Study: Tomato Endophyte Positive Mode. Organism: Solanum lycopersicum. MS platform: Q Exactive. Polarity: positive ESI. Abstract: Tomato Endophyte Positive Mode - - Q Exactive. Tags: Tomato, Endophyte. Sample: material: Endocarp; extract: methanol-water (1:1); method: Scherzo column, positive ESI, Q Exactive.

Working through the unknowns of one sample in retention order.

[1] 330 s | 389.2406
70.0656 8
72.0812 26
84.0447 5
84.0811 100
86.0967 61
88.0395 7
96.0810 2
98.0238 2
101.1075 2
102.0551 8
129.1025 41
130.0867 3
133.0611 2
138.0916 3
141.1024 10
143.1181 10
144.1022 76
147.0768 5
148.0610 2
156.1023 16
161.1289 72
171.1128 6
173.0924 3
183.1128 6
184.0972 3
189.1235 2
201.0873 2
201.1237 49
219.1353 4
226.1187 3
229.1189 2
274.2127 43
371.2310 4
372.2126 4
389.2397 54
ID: Formula candidates: C17H33N4O6+ 0.88. The first would be C17H32N4O6 as [M+H]+. Assuming C17H33N4O6+: assigned ions: 274.2127 C13H28N3O3+, 201.1237 C9H17N2O3+, 183.1128 C9H15N2O2+, 171.1128 C8H15N2O2+, 161.1289 C7H17N2O2+, 156.1023 C8H14NO2+, 147.0768 C5H11N2O3+, 144.1022 C7H14NO2+, 143.1181 C7H15N2O+, 141.1024 C7H13N2O+, 129.1025 C6H13N2O+, 102.0551 C4H8NO2+, 88.0395 C3H6NO2+, 86.0967 C5H12N+, 84.0811 C5H10N+, 84.0447 C4H6NO+, 72.0812 C4H10N+, 70.0656 C4H8N+. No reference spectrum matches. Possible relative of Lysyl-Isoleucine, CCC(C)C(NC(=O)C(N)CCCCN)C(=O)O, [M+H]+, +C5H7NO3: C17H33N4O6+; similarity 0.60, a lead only.

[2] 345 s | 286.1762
70.0656 85 C4H8N+
86.0967 20 C5H12N+
112.0759 7 C6H10NO+
116.0710 4
140.0709 4
173.0925 100 C7H13N2O3+
183.1496 7 C10H19N2O+
211.1447 8 C11H19N2O2+
286.1764 11 C13H24N3O4+ precursor
ID: Tentatively Ile-Pro-Gly, CCC(C)C(N)C(=O)N1CCCC1C(=O)NCC(=O)O or a related isomer (C13H23N3O4, [M+H]+). Class: Carboxylic acids and derivatives. (p = 0.51).
Ranked candidates for C13H23N3O4 [M+H]+: Leu-Pro-Gly, CC(C)CC(N)C(=O)N1CCCC1C(=O)NCC(=O)O 0.30; Ile-Pro-Gly, CCC(C)C(N)C(=O)N1CCCC1C(=O)NCC(=O)O 0.10; none of these 0.60

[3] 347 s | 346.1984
70.0656 3
72.0812 72 C4H10N+
83.0495 10 C5H7O+
86.0967 100 C5H12N+
122.0274 5
138.0916 15 C8H12NO+
166.0867 6 C9H12NO2+
184.0972 46 C9H14NO3+
185.1652 66 C10H21N2O+
186.0585 2
204.0695 8
213.1603 26 C11H21N2O2+
233.1139 4 C9H17N2O5+
247.1296 6 C10H19N2O5+
ID: Tentatively Leu-Asp-Val, CC(C)CC(N)C(=O)NC(CC(=O)O)C(=O)NC(C(=O)O)C(C)C or a related isomer (C15H27N3O6, [M+H]+). Class: Polypeptides. (p = 0.51)

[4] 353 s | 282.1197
72.0811 7 C4H10N+
73.0844 2
81.0450 10 C4H5N2+
89.1075 4
95.0604 3
95.0856 4 C7H11+
107.0605 6 C6H7N2+
124.0871 8 C6H10N3+
125.0600 2
125.0711 9 C6H9N2O+
142.0978 5 C6H12N3O+
150.0777 100 C6H8N5+
193.0502 2
194.0532 5
264.1707 23
265.1267 3
282.1198 15 C11H16N5O4+ precursor
ID: Ion formula probably C11H16N5O4+. (p = 0.70)

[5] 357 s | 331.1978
70.0655 16 C4H8N+
72.0811 83 C4H10N+
83.0606 24 C4H7N2+
84.0446 20 C4H6NO+
86.0966 100 C5H12N+
87.0555 18 C3H7N2O+
88.0394 13 C3H6NO2+
89.0711 40 C3H9N2O+
101.0712 7 C4H9N2O+
102.0551 47 C4H8NO2+
110.0602 5 C6H8NO+
116.9863 5
127.0868 17 C6H11N2O+
130.0499 8 C5H8NO3+
132.1020 33 C6H14NO2+
138.0552 6 C7H8NO2+
141.1025 14 C7H13N2O+
147.0766 95 C5H11N2O3+
154.0977 31 C7H12N3O+
155.0818 22 C7H11N2O2+
157.1337 29 C8H17N2O+
166.0502 14 C8H8NO3+
169.0974 14 C8H13N2O2+
170.1374 6
172.1089 8 C7H14N3O2+
182.0928 16 C8H12N3O2+
183.0765 27 C8H11N2O3+
185.1289 6 C9H17N2O2+
186.1239 48 C8H16N3O2+
197.1289 4 C10H17N2O2+
200.1032 40 C8H14N3O3+
214.1186 15 C9H16N3O3+
242.1492 8
243.1345 7 C11H19N2O4+
297.1454 6
313.1877 24 C14H25N4O4+
ID: Tentatively Asn-Val-Val, CC(C)C(NC(=O)C(NC(=O)C(N)CC(N)=O)C(C)C)C(=O)O or a related isomer (C14H26N4O5, [M+H]+). (p = 0.51).
Ranked candidates for C14H26N4O5 [M+H]+: Asn-Val-Val, CC(C)C(NC(=O)C(NC(=O)C(N)CC(N)=O)C(C)C)C(=O)O 0.35; Gln-Ala-Leu, CC(C)CC(NC(=O)C(C)NC(=O)C(N)CCC(N)=O)C(=O)O 0.04; none of these 0.61

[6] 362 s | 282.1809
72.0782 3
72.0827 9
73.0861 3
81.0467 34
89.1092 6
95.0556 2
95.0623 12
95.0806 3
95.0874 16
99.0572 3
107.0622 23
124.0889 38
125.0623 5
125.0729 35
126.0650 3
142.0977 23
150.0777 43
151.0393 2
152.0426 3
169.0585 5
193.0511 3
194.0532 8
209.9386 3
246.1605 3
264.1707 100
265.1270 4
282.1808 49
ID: Losses from the precursor: H2O to 264.1707. Low-mass fragments fit 142.0977 C6H12N3O+. No confident formula. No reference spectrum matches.

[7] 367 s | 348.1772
70.0291 4
70.0655 6 C4H8N+
72.0812 3
84.0446 18 C4H6NO+
84.0811 3
85.0286 10 C4H5O2+
86.0966 32 C5H12N+
87.0555 14 C3H7N2O+
97.0285 5 C5H5O2+
98.0602 8 C5H8NO+
102.0551 21 C4H8NO2+
105.0660 7 C3H9N2O2+
120.0137 3
120.9664 8
126.0551 61 C6H8NO2+
132.1021 18 C6H14NO2+
136.0620 70
144.0656 16 C6H10NO3+
153.0663 3
154.0501 39 C7H8NO3+
171.0767 30 C7H11N2O3+
172.0610 6 C7H10NO4+
189.0872 100 C7H13N2O4+
197.1285 9 C10H17N2O2+
199.0722 3
217.0823 73 C8H13N2O5+
236.0024 2
243.1339 9 C11H19N2O4+
330.1704 2
ID: Tentatively Ser-Glu-Ile, CCC(C)C(NC(=O)C(CCC(=O)O)NC(=O)C(N)CO)C(=O)O or a related isomer (C14H25N3O7, [M+H]+). (p = 0.51).
Ranked candidates for C14H25N3O7 [M+H]+: Ser-Glu-Ile, CCC(C)C(NC(=O)C(CCC(=O)O)NC(=O)C(N)CO)C(=O)O 0.06; Ser-Glu-Leu, CC(C)CC(NC(=O)C(CCC(=O)O)NC(=O)C(N)CO)C(=O)O 0.06; none of these 0.88

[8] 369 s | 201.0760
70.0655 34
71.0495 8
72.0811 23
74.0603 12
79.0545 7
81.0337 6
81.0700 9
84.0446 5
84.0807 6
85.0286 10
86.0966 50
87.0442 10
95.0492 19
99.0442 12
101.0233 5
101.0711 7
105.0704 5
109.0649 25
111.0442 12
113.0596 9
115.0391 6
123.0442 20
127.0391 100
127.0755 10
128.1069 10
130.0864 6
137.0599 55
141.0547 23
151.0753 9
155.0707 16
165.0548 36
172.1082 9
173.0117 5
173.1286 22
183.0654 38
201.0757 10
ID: Losses from the precursor: H2O to 183.0654, 2 H2O to 165.0548, C2H4O2 to 141.0547, CH2O2 + H2O to 137.0599. Low-mass fragments fit 155.0707 C8H11O3+, 141.0547 C7H9O3+, 127.0755 C7H11O2+, 127.0391 C6H7O3+, 123.0442 C7H7O2+, 115.0391 C5H7O3+, 111.0442 C6H7O2+, 109.0649 C7H9O+, 99.0442 C5H7O2+, 95.0492 C6H7O+, 87.0442 C4H7O2+, 85.0286 C4H5O2+, 84.0446 C4H6NO+, 81.0700 C6H9+, 81.0337 C5H5O+, 79.0545 C6H7+, 71.0495 C4H7O+, 70.0655 C4H8N+. No confident formula. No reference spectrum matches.

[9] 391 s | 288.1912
70.0655 4 C4H8N+
72.0811 100 C4H10N+
84.0445 3
84.0811 4 C5H10N+
86.0965 2
113.9639 2
118.0864 6 C5H12NO2+
129.1024 2
130.0863 3
143.1181 95 C7H15N2O+
171.1131 32 C8H15N2O2+
172.1081 4 C7H14N3O2+
172.9525 2
217.1549 3
ID: [M+H]+ of C13H25N3O4; probably Ala-Val-Val, CC(N)C(=O)NC(C(=O)NC(C(=O)O)C(C)C)C(C)C or a near isomer. (p = 0.70).
Ranked candidates for C13H25N3O4 [M+H]+: Ala-Val-Val, CC(N)C(=O)NC(C(=O)NC(C(=O)O)C(C)C)C(C)C 0.70; none of these 0.30

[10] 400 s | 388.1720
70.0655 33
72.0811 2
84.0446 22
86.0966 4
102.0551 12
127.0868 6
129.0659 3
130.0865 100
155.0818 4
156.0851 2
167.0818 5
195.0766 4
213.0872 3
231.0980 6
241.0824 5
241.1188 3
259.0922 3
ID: Formula candidates: C16H26N3O8+ 0.54. The first would be C16H25N3O8 as [M+H]+. Assuming C16H26N3O8+: fragment formulas: 241.0824 C10H13N2O5+, 231.0980 C9H15N2O5+, 195.0766 C9H11N2O3+, 167.0818 C8H11N2O2+, 155.0818 C7H11N2O2+, 130.0865 C6H12NO2+, 127.0868 C6H11N2O+, 102.0551 C4H8NO2+, 84.0446 C4H6NO+, 70.0655 C4H8N+. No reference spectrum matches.

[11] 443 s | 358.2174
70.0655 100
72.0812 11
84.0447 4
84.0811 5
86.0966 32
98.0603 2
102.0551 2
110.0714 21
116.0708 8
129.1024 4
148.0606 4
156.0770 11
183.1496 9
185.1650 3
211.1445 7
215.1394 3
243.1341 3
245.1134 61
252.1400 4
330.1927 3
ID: Low-mass fragments fit 156.0770 C6H10N3O2+, 116.0708 C5H10NO2+, 110.0714 C5H8N3+, 86.0966 C5H12N+, 84.0811 C5H10N+, 72.0812 C4H10N+, 70.0655 C4H8N+. No confident formula. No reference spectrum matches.

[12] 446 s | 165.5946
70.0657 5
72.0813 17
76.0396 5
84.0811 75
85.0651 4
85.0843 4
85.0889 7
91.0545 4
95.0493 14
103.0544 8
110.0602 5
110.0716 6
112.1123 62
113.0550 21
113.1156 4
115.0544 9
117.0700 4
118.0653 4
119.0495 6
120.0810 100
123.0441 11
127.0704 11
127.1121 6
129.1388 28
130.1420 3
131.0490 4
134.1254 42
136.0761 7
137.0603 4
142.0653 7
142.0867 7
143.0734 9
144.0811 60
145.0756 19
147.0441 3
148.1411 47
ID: No confident formula. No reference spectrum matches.

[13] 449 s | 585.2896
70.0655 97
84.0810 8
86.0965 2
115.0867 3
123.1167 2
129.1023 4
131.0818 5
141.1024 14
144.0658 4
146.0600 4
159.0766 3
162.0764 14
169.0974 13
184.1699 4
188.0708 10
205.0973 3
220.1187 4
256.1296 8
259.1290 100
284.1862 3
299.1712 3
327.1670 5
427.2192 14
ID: Low-mass fragments fit 169.0974 C8H13N2O2+, 141.1024 C7H13N2O+, 131.0818 C5H11N2O2+, 84.0810 C5H10N+, 70.0655 C4H8N+. No confident formula. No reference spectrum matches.

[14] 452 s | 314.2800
70.0655 100 C4H8N+
72.0811 34 C4H10N+
74.0605 2
84.0446 6 C4H6NO+
84.0810 16 C5H10N+
86.0966 26 C5H12N+
98.0602 5 C5H8NO+
104.0530 3
109.1013 3
110.0715 9 C5H8N3+
112.1122 18 C7H14N+
116.0708 2
120.0809 3
129.1023 5 C6H13N2O+
129.1388 3
130.0500 2
133.1017 4
169.1338 26 C9H17N2O+
197.1287 16
201.1238 5
215.1395 32
217.1549 2
222.1857 8 C14H24NO+
240.1961 8 C14H26NO2+
279.2433 4 C17H31N2O+
296.2694 3
297.2536 15 C17H33N2O2+
314.2800 80 C17H36N3O2+ precursor
ID: Likely formula C17H35N3O2 ([M+H]+, ion C17H36N3O2+). (p = 0.77)

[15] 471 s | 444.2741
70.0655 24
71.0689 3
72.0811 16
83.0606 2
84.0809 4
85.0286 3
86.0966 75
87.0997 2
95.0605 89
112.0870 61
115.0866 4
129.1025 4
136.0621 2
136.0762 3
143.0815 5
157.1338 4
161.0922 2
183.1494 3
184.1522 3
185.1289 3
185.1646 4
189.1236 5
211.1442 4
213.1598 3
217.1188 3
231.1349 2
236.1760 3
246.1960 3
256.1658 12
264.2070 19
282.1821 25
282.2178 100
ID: Low-mass fragments fit 112.0870 C5H10N3+, 95.0605 C5H7N2+, 86.0966 C5H12N+, 72.0811 C4H10N+, 70.0655 C4H8N+. No confident formula. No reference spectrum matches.

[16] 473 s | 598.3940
70.0655 100 C4H8N+
72.0812 8 C4H10N+
84.0447 5 C4H6NO+
84.0810 98 C5H10N+
86.0966 29 C5H12N+
101.1075 10 C5H13N2+
115.0868 4 C5H11N2O+
120.0809 4
129.1024 32 C6H13N2O+
136.0757 4 C8H10NO+
139.0867 5 C7H11N2O+
141.1024 4
146.1178 7 C7H16NO2+
152.1438 4 C10H18N+
155.0818 11 C7H11N2O2+
184.1087 6 C8H14N3O2+
197.1651 9 C11H21N2O+
198.1239 20 C9H16N3O2+
212.1034 5 C9H14N3O3+
214.1914 5 C11H24N3O+
224.1763 16 C12H22N3O+
226.1195 5 C10H16N3O3+
229.1548 6 C11H21N2O3+
241.2025 5 C12H25N4O+
243.1707 45 C12H23N2O3+
281.1498 10 C14H21N2O4+
293.1963 4
311.2079 13
321.1921 5
323.1602 14 C16H23N2O5+
338.2189 8
339.2034 23 C16H27N4O4+
340.1878 6 C16H26N3O5+
356.2297 19 C16H30N5O4+
357.2139 19 C16H29N4O5+
598.3940 83 C28H52N7O7+ precursor
ID: Ion formula probably C28H52N7O7+. (p = 0.55)
